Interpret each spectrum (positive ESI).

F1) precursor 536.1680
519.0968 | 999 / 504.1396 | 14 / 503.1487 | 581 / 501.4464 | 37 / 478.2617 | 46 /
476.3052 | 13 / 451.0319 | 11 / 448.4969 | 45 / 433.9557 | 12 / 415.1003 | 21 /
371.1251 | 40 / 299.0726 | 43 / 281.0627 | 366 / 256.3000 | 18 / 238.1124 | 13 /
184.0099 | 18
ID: Reads as siloxane background ion. A better scan would help confirm this. Elutes at 0.7 min.

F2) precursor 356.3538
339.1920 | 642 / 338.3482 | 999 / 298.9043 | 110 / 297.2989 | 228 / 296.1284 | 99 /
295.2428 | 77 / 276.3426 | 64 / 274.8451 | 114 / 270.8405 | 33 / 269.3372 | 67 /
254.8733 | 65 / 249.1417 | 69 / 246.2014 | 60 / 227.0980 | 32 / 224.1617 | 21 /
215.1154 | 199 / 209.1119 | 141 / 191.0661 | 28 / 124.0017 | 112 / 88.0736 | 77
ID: Composition C22H46NO2+; not identified further. A better scan would help confirm this. Much of the strong signal is not assigned to this ion. Elutes at 0.6 min.

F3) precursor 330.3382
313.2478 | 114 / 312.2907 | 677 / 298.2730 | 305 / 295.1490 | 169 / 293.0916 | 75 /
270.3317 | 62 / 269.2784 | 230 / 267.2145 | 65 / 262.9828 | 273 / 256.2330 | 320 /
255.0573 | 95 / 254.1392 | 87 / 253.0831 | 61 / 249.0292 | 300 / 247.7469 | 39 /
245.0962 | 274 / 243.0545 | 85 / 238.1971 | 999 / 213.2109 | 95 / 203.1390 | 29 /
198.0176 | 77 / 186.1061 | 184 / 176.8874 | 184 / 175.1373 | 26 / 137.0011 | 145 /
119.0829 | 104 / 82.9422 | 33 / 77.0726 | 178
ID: Best ion formula, uncertain: C20H44NO2+. A better scan would help confirm this. Much of the strong signal is not assigned to this ion. Elutes at 0.8 min.

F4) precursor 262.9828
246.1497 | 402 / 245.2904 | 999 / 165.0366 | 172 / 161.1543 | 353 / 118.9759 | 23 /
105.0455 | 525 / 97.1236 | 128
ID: No confident match or formula. Elutes at 0.7 min.

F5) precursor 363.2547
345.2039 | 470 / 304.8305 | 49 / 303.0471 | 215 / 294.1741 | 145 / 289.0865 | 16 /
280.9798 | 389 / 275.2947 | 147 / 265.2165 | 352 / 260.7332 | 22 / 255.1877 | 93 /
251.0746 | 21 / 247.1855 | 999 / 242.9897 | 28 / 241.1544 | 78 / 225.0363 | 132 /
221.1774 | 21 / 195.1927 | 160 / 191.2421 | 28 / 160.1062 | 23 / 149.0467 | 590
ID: Best ion formula, uncertain: C22H35O4+. A better scan would help confirm this. Much of the strong signal is not assigned to this ion. Elutes at 0.7 min.

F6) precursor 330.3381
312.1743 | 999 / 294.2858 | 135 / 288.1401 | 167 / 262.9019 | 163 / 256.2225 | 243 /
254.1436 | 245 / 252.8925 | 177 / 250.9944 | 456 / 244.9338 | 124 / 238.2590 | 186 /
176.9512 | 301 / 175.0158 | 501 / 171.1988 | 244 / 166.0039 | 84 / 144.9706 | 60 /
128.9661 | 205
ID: Best ion formula, uncertain: C20H44NO2+. A better scan would help confirm this. Much of the strong signal is not assigned to this ion. Elutes at 0.6 min.

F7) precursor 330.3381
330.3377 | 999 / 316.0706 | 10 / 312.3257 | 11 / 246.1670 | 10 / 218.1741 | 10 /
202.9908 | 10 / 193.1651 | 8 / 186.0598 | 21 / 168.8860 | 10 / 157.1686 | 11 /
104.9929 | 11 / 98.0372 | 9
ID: Composition C20H44NO2+; not identified further. A better scan would help confirm this. Elutes at 0.6 min.

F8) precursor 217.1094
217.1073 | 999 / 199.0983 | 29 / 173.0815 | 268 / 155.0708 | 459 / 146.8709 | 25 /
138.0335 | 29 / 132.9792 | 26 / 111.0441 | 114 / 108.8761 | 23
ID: Small ions: 173.0815 C8H13O4+, 155.0708 C8H11O3+. Elutes at 0.8 min.

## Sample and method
Source: Homo sapiens
Instrument: LTQ Orbitrap Velos
Study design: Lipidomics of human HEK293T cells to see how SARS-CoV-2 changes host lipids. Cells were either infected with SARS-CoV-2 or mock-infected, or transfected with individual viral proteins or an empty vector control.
Sample: treatment: GFP plasmid; strain: HEK293T; material: cells; time: 48 h
Study: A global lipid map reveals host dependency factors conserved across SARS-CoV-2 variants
